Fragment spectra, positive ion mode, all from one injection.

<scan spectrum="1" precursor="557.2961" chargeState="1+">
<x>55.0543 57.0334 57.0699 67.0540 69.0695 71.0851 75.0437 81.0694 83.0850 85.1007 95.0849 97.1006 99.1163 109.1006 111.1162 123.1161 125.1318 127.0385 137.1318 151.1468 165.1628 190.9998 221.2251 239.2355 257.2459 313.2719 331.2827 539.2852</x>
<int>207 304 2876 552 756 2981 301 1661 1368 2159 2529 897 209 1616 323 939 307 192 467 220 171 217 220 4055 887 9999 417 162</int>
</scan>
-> Likely the lipid SQMG 16:0 (C25H48O11S, [M+H]+). Retention time: 586 s.
Peak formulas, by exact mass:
m/z 331.2827 C19H39O4+
m/z 313.2719 C19H37O3+
m/z 257.2459 C16H33O2+
m/z 239.2355 C16H31O+
m/z 137.1318 C10H17+
m/z 123.1161 C9H15+
m/z 109.1006 C8H13+
m/z 97.1006 C7H13+
m/z 95.0849 C7H11+
m/z 85.1007 C6H13+
m/z 83.0850 C6H11+
m/z 81.0694 C6H9+
m/z 71.0851 C5H11+
m/z 69.0695 C5H9+
m/z 67.0540 C5H7+
m/z 57.0699 C4H9+

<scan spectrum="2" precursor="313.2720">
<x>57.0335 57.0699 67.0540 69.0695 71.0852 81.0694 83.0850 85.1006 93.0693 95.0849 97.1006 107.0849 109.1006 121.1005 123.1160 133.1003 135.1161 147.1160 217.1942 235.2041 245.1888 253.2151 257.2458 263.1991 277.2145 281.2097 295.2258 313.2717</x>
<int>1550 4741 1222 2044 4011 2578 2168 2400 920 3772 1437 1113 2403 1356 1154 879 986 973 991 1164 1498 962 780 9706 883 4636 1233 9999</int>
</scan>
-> The ion is C19H37O3+. Retention time: 595 s.
Peak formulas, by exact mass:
m/z 313.2717 precursor
m/z 257.2458 C16H33O2+ (loss of C3H4O)
m/z 253.2151 C16H29O2+ (loss of C3H8O)
m/z 235.2041 C16H27O+ (loss of C3H10O2)
m/z 217.1942 C16H25+ (loss of C3H12O3)
m/z 147.1160 C11H15+
m/z 135.1161 C10H15+
m/z 133.1003 C10H13+
m/z 123.1160 C9H15+
m/z 109.1006 C8H13+
m/z 107.0849 C8H11+
m/z 97.1006 C7H13+
m/z 95.0849 C7H11+
m/z 93.0693 C7H9+
m/z 85.1006 C6H13+
m/z 83.0850 C6H11+
m/z 81.0694 C6H9+
m/z 71.0852 C5H11+
m/z 69.0695 C5H9+
m/z 67.0540 C5H7+
m/z 57.0699 C4H9+
m/z 57.0335 C3H5O+

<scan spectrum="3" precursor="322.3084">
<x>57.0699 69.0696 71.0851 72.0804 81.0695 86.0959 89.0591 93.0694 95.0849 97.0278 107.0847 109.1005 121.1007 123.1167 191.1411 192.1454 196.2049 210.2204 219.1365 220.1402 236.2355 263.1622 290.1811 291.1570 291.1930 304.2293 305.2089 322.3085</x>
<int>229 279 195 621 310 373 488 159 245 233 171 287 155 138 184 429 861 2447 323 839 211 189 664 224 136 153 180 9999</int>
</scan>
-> The ion is C21H40NO+. This scan alone may not settle the call. Retention time: 574 s.
Peak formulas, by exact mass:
m/z 322.3085 precursor
m/z 236.2355 C16H30N+ (loss of C5H10O)
m/z 210.2204 C14H28N+
m/z 196.2049 C13H26N+
m/z 123.1167 C9H15+
m/z 109.1005 C8H13+
m/z 107.0847 C8H11+
m/z 95.0849 C7H11+
m/z 93.0694 C7H9+
m/z 86.0959 C5H12N+
m/z 81.0695 C6H9+
m/z 72.0804 C4H10N+
m/z 71.0851 C5H11+
m/z 69.0696 C5H9+
m/z 57.0699 C4H9+

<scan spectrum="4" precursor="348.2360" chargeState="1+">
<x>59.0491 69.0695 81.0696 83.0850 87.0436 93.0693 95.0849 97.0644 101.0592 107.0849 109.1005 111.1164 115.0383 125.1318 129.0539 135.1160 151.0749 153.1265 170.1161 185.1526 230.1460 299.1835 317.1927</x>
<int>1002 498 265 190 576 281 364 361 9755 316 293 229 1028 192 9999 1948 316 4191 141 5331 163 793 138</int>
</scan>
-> Tentatively 6-(5-hexoxy-5-oxopentanoyl)oxyhexanoic acid, CCCCCCOC(=O)CCCC(=O)OCCCCCC(=O)O or a related isomer (C17H30O6, [M+NH4]+). Likely class: Fatty Acyls. Retention time: 587 s.
Peak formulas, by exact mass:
m/z 299.1835 C16H27O5+ (loss of CH7NO)
m/z 185.1526 C11H21O2+
m/z 153.1265 C10H17O+
m/z 135.1160 C10H15+
m/z 129.0539 C6H9O3+
m/z 115.0383 C5H7O3+
m/z 101.0592 C5H9O2+
m/z 87.0436 C4H7O2+
m/z 69.0695 C5H9+
m/z 59.0491 C3H7O+

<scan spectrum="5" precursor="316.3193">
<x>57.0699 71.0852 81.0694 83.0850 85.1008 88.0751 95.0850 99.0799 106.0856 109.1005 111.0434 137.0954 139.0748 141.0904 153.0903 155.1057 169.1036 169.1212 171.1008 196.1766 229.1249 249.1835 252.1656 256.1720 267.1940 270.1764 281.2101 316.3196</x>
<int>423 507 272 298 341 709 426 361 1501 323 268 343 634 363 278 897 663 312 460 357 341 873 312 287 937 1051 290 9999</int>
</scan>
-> Best ion formula, uncertain: C19H42NO2+. Retention time: 588 s.

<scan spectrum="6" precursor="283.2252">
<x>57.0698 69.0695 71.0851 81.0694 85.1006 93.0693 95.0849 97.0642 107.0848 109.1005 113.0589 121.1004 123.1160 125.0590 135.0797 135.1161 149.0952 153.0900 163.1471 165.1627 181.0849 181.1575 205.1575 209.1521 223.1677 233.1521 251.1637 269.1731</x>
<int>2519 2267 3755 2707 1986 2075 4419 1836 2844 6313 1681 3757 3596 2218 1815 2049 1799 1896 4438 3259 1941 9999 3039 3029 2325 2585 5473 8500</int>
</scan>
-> Best ion formula, uncertain: C17H31O3+. Retention time: 576 s.
Peak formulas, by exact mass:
m/z 223.1677 C14H23O2+ (loss of C3H8O)
m/z 209.1521 C13H21O2+ (loss of C4H10O)
m/z 205.1575 C14H21O+ (loss of C3H10O2)
m/z 181.1575 C12H21O+
m/z 165.1627 C12H21+
m/z 163.1471 C12H19+
m/z 153.0900 C9H13O2+
m/z 149.0952 C10H13O+
m/z 135.1161 C10H15+
m/z 135.0797 C9H11O+
m/z 125.0590 C7H9O2+
m/z 123.1160 C9H15+
m/z 113.0589 C6H9O2+
m/z 109.1005 C8H13+
m/z 107.0848 C8H11+
m/z 97.0642 C6H9O+
m/z 95.0849 C7H11+
m/z 93.0693 C7H9+
m/z 85.1006 C6H13+
m/z 81.0694 C6H9+
m/z 71.0851 C5H11+
m/z 69.0695 C5H9+
m/z 57.0698 C4H9+

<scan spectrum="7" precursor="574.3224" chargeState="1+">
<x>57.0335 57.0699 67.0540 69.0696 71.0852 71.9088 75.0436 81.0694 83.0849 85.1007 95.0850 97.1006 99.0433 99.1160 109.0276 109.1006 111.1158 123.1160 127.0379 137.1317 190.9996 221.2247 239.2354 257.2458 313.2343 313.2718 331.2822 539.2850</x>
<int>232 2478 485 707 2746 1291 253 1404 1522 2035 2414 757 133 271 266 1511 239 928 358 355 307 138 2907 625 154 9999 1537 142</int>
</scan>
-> A weak lead: SQMG 16:0, C25H48O11S, [M+NH4]+. Retention time: 586 s.
Peak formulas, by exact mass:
m/z 331.2822 C19H39O4+
m/z 313.2718 C19H37O3+
m/z 257.2458 C16H33O2+
m/z 239.2354 C16H31O+
m/z 123.1160 C9H15+
m/z 109.1006 C8H13+
m/z 97.1006 C7H13+
m/z 95.0850 C7H11+
m/z 85.1007 C6H13+
m/z 83.0849 C6H11+
m/z 81.0694 C6H9+
m/z 71.0852 C5H11+
m/z 69.0696 C5H9+
m/z 67.0540 C5H7+
m/z 57.0699 C4H9+

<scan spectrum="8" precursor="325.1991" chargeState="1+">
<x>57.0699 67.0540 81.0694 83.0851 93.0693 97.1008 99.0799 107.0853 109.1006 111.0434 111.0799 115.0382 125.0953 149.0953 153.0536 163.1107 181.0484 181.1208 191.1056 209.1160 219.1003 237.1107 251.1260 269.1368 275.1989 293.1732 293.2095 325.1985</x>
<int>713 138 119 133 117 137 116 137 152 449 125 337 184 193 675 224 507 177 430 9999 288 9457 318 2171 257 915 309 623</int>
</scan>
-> Likely formula C18H28O5 ([M+H]+, ion C18H29O5+). Retention time: 571 s.
Peak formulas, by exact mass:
m/z 325.1985 precursor
m/z 293.1732 C17H25O4+ (loss of CH4O)
m/z 269.1368 C14H21O5+ (loss of C4H8)
m/z 237.1107 C13H17O4+ (loss of C5H12O)
m/z 209.1160 C12H17O3+
m/z 191.1056 C12H15O2+
m/z 181.0484 C9H9O4+
m/z 153.0536 C8H9O3+
m/z 111.0434 C6H7O2+
m/z 57.0699 C4H9+

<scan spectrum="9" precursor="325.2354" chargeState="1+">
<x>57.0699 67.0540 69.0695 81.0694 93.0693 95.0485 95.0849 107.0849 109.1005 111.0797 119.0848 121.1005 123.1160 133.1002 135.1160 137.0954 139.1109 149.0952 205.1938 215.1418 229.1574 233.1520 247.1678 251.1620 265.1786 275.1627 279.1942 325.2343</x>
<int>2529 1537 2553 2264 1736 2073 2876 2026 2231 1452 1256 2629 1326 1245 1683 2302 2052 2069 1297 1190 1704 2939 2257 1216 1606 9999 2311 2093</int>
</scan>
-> Likely formula C19H32O4 ([M+H]+, ion C19H33O4+). Retention time: 563 s.
Peak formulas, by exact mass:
m/z 325.2343 precursor
m/z 279.1942 C17H27O3+ (loss of C2H6O)
m/z 265.1786 C16H25O3+ (loss of C3H8O)
m/z 251.1620 C15H23O3+ (loss of C4H10O)
m/z 247.1678 C16H23O2+ (loss of C3H10O2)
m/z 229.1574 C16H21O+ (loss of C3H12O3)
m/z 205.1938 C15H25+
m/z 149.0952 C10H13O+
m/z 139.1109 C9H15O+
m/z 137.0954 C9H13O+
m/z 135.1160 C10H15+
m/z 133.1002 C10H13+
m/z 123.1160 C9H15+
m/z 119.0848 C9H11+
m/z 111.0797 C7H11O+
m/z 109.1005 C8H13+
m/z 107.0849 C8H11+
m/z 95.0849 C7H11+
m/z 95.0485 C6H7O+
m/z 93.0693 C7H9+
m/z 81.0694 C6H9+
m/z 69.0695 C5H9+
m/z 67.0540 C5H7+
m/z 57.0699 C4H9+

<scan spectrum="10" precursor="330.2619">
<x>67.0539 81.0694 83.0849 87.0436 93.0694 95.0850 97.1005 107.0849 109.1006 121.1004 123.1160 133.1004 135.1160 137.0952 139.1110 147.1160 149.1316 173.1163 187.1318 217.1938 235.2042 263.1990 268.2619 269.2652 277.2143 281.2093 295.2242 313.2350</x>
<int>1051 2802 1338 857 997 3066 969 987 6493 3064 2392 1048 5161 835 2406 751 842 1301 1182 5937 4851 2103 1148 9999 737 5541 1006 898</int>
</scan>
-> Likely formula C18H32O4 ([M+NH4]+, ion C18H36NO4+). Retention time: 567 s.
Peak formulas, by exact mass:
m/z 313.2350 C18H33O4+ (loss of NH3)
m/z 295.2242 C18H31O3+ (loss of H2O + NH3)
m/z 281.2093 C17H29O3+ (loss of CH7NO)
m/z 277.2143 C18H29O2+ (loss of 2 H2O + NH3)
m/z 268.2619 C17H34NO+ (loss of CH2O3)
m/z 263.1990 C17H27O2+ (loss of CH9NO2)
m/z 235.2042 C16H27O+ (loss of C2H9NO3)
m/z 217.1938 C16H25+
m/z 187.1318 C10H19O3+
m/z 173.1163 C9H17O3+
m/z 149.1316 C11H17+
m/z 147.1160 C11H15+
m/z 139.1110 C9H15O+
m/z 137.0952 C9H13O+
m/z 135.1160 C10H15+
m/z 133.1004 C10H13+
m/z 123.1160 C9H15+
m/z 109.1006 C8H13+
m/z 107.0849 C8H11+
m/z 97.1005 C7H13+
m/z 95.0850 C7H11+
m/z 93.0694 C7H9+
m/z 87.0436 C4H7O2+
m/z 83.0849 C6H11+
m/z 81.0694 C6H9+
m/z 67.0539 C5H7+

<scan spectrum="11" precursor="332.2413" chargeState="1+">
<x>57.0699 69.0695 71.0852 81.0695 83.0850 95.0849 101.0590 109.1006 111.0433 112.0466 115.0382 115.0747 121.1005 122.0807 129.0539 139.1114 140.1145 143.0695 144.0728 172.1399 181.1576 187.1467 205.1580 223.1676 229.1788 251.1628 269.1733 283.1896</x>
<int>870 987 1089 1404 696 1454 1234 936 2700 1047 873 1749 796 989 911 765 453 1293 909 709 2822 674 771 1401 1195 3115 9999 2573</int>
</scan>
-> Likely formula C17H30O5 ([M+NH4]+, ion C17H34NO5+). Retention time: 579 s.
Peak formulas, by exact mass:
m/z 283.1896 C16H27O4+ (loss of CH7NO)
m/z 269.1733 C15H25O4+ (loss of C2H9NO)
m/z 251.1628 C15H23O3+ (loss of C2H11NO2)
m/z 229.1788 C13H25O3+
m/z 223.1676 C14H23O2+
m/z 205.1580 C14H21O+
m/z 187.1467 C14H19+
m/z 181.1576 C12H21O+
m/z 143.0695 C7H11O3+
m/z 139.1114 C9H15O+
m/z 129.0539 C6H9O3+
m/z 115.0747 C6H11O2+
m/z 115.0382 C5H7O3+
m/z 111.0433 C6H7O2+
m/z 109.1006 C8H13+
m/z 101.0590 C5H9O2+
m/z 95.0849 C7H11+
m/z 83.0850 C6H11+
m/z 81.0695 C6H9+
m/z 71.0852 C5H11+
m/z 69.0695 C5H9+
m/z 57.0699 C4H9+

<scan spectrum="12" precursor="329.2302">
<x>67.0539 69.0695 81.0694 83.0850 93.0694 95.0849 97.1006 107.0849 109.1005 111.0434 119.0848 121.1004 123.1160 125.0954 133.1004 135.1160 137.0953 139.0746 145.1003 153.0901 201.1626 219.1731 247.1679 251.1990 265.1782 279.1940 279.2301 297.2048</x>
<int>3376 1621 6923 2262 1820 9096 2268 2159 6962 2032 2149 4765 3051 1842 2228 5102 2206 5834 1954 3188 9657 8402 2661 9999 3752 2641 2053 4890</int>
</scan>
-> Likely formula C18H32O5 ([M+H]+, ion C18H33O5+). Retention time: 584 s.
Peak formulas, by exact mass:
m/z 297.2048 C17H29O4+ (loss of CH4O)
m/z 279.1940 C17H27O3+ (loss of CH6O2)
m/z 265.1782 C16H25O3+ (loss of C2H8O2)
m/z 251.1990 C16H27O2+ (loss of C2H6O3)
m/z 247.1679 C16H23O2+ (loss of C2H10O3)
m/z 219.1731 C15H23O+
m/z 201.1626 C15H21+
m/z 153.0901 C9H13O2+
m/z 145.1003 C11H13+
m/z 139.0746 C8H11O2+
m/z 137.0953 C9H13O+
m/z 135.1160 C10H15+
m/z 133.1004 C10H13+
m/z 125.0954 C8H13O+
m/z 123.1160 C9H15+
m/z 119.0848 C9H11+
m/z 111.0434 C6H7O2+
m/z 109.1005 C8H13+
m/z 107.0849 C8H11+
m/z 97.1006 C7H13+
m/z 95.0849 C7H11+
m/z 93.0694 C7H9+
m/z 83.0850 C6H11+
m/z 81.0694 C6H9+
m/z 69.0695 C5H9+
m/z 67.0539 C5H7+

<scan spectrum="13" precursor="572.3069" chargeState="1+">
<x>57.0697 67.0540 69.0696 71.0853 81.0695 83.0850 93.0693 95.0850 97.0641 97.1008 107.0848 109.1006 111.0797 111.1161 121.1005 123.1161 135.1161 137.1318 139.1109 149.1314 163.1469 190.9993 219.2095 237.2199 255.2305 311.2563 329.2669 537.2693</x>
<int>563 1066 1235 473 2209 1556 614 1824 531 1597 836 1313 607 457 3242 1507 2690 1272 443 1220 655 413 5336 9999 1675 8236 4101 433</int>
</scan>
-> Likely the lipid SQMG 16:1 (C25H46O11S, [M+NH4]+). Retention time: 559 s.
Peak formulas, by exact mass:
m/z 537.2693 C25H45O10S+ (loss of H2O + NH3)
m/z 329.2669 C19H37O4+
m/z 311.2563 C19H35O3+
m/z 255.2305 C16H31O2+
m/z 237.2199 C16H29O+
m/z 219.2095 C16H27+
m/z 190.9993 C6H7O5S+
m/z 163.1469 C12H19+
m/z 149.1314 C11H17+
m/z 139.1109 C9H15O+
m/z 137.1318 C10H17+
m/z 135.1161 C10H15+
m/z 123.1161 C9H15+
m/z 111.1161 C8H15+
m/z 111.0797 C7H11O+
m/z 109.1006 C8H13+
m/z 107.0848 C8H11+
m/z 97.1008 C7H13+
m/z 97.0641 C6H9O+
m/z 95.0850 C7H11+
m/z 93.0693 C7H9+
m/z 83.0850 C6H11+
m/z 81.0695 C6H9+
m/z 71.0853 C5H11+
m/z 69.0696 C5H9+
m/z 67.0540 C5H7+
m/z 57.0697 C4H9+

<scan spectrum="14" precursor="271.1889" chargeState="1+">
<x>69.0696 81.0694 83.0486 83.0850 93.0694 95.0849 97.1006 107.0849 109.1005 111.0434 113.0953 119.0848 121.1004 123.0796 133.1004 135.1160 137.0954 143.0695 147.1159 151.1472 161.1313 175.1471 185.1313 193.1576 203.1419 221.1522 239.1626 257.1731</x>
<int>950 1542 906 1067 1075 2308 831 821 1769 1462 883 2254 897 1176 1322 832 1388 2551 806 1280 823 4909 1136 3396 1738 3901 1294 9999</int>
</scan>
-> A weak lead: FA 14:2;O2 methyl ester, C15H26O4, [M+H]+. Retention time: 559 s.
Peak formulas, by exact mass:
m/z 257.1731 C14H25O4+ (loss of CH2)
m/z 239.1626 C14H23O3+ (loss of CH4O)
m/z 221.1522 C14H21O2+ (loss of CH6O2)
m/z 203.1419 C14H19O+ (loss of CH8O3)
m/z 193.1576 C13H21O+ (loss of C2H6O3)
m/z 185.1313 C14H17+ (loss of CH10O4)
m/z 175.1471 C13H19+ (loss of C2H8O4)
m/z 161.1313 C12H17+
m/z 151.1472 C11H19+
m/z 147.1159 C11H15+
m/z 143.0695 C7H11O3+
m/z 137.0954 C9H13O+
m/z 135.1160 C10H15+
m/z 133.1004 C10H13+
m/z 123.0796 C8H11O+
m/z 119.0848 C9H11+
m/z 113.0953 C7H13O+
m/z 111.0434 C6H7O2+
m/z 109.1005 C8H13+
m/z 107.0849 C8H11+
m/z 97.1006 C7H13+
m/z 95.0849 C7H11+
m/z 93.0694 C7H9+
m/z 83.0850 C6H11+
m/z 83.0486 C5H7O+
m/z 81.0694 C6H9+
m/z 69.0696 C5H9+

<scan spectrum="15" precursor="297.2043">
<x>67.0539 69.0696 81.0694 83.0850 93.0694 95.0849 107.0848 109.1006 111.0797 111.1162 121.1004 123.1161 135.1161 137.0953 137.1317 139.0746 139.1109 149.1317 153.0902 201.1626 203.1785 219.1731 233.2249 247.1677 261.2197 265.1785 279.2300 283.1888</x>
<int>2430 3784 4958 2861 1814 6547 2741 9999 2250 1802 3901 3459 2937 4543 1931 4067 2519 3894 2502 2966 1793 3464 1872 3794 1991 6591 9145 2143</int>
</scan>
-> Mass differences fit CH4O to 265.1785. By mass alone: 153.0902 C9H13O2+, 149.1317 C11H17+, 139.1109 C9H15O+, 139.0746 C8H11O2+, 137.1317 C10H17+, 137.0953 C9H13O+, 135.1161 C10H15+, 123.1161 C9H15+, 111.1162 C8H15+, 111.0797 C7H11O+, 109.1006 C8H13+, 107.0848 C8H11+, 95.0849 C7H11+, 93.0694 C7H9+, 83.0850 C6H11+, 81.0694 C6H9+, 69.0696 C5H9+, 67.0539 C5H7+. Retention time: 584 s.

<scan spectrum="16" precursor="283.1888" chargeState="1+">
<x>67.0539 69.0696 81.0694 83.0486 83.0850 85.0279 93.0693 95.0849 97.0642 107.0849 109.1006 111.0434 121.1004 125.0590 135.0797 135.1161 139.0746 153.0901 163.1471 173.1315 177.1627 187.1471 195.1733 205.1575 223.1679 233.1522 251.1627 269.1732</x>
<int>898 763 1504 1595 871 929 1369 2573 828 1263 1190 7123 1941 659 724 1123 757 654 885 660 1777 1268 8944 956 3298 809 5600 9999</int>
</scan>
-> Likely formula C16H26O4 ([M+H]+, ion C16H27O4+). Retention time: 587 s.
Peak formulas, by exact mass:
m/z 269.1732 C15H25O4+ (loss of CH2)
m/z 251.1627 C15H23O3+ (loss of CH4O)
m/z 233.1522 C15H21O2+ (loss of CH6O2)
m/z 223.1679 C14H23O2+ (loss of C2H4O2)
m/z 205.1575 C14H21O+ (loss of C2H6O3)
m/z 195.1733 C13H23O+ (loss of C3H4O3)
m/z 187.1471 C14H19+ (loss of C2H8O4)
m/z 177.1627 C13H21+
m/z 173.1315 C13H17+
m/z 163.1471 C12H19+
m/z 153.0901 C9H13O2+
m/z 139.0746 C8H11O2+
m/z 135.1161 C10H15+
m/z 135.0797 C9H11O+
m/z 125.0590 C7H9O2+
m/z 111.0434 C6H7O2+
m/z 109.1006 C8H13+
m/z 107.0849 C8H11+
m/z 97.0642 C6H9O+
m/z 95.0849 C7H11+
m/z 93.0693 C7H9+
m/z 85.0279 C4H5O2+
m/z 83.0850 C6H11+
m/z 83.0486 C5H7O+
m/z 81.0694 C6H9+
m/z 69.0696 C5H9+
m/z 67.0539 C5H7+

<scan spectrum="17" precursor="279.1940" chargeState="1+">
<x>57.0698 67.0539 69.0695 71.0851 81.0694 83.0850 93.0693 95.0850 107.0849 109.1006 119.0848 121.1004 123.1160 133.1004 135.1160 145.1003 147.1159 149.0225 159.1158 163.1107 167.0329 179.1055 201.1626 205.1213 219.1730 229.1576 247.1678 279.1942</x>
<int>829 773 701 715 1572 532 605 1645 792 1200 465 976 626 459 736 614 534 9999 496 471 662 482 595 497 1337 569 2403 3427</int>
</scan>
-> The ion is C17H27O3+. Retention time: 577 s.

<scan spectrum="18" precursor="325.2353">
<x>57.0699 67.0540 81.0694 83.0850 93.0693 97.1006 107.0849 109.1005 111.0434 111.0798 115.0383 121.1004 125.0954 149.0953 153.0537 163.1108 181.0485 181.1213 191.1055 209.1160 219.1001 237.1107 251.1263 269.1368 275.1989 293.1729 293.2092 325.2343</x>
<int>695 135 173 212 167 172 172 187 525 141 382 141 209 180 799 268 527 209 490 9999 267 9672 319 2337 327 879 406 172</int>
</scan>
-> The ion is C19H33O4+. This scan alone may not settle the call. Some main peaks are unassigned, so the spectrum may be mixed. Retention time: 571 s.

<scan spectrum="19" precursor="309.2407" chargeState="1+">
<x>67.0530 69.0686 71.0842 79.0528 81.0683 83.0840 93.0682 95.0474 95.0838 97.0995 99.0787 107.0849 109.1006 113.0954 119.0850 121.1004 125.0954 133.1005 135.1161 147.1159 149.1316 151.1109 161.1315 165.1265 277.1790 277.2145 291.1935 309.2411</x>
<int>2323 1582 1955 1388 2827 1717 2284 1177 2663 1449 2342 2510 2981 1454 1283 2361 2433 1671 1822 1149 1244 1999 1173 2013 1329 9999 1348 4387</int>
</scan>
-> A weak lead: FA 18:3;O methyl ester, C19H32O3, [M+H]+. Retention time: 571 s.
Peak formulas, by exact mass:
m/z 309.2411 precursor
m/z 277.2145 C18H29O2+ (loss of CH4O)
m/z 165.1265 C11H17O+
m/z 161.1315 C12H17+
m/z 151.1109 C10H15O+
m/z 149.1316 C11H17+
m/z 147.1159 C11H15+
m/z 135.1161 C10H15+
m/z 133.1005 C10H13+
m/z 125.0954 C8H13O+
m/z 119.0850 C9H11+
m/z 113.0954 C7H13O+
m/z 109.1006 C8H13+
m/z 107.0849 C8H11+
m/z 79.0528 C6H7+
m/z 71.0842 C5H11+
m/z 69.0686 C5H9+
m/z 67.0530 C5H7+

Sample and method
Listed for the study as a whole: environmental samples, Synechococcus
MS platform: Q Exactive Plus
Preparation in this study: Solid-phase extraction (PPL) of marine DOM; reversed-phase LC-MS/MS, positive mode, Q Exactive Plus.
Method: positive mode MS2, Q Exactive Plus
Material: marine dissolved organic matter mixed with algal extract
Data set: DOM Inter-Laboratory-LCMS-2021-Lab030
Tags: DOM, Interlab study
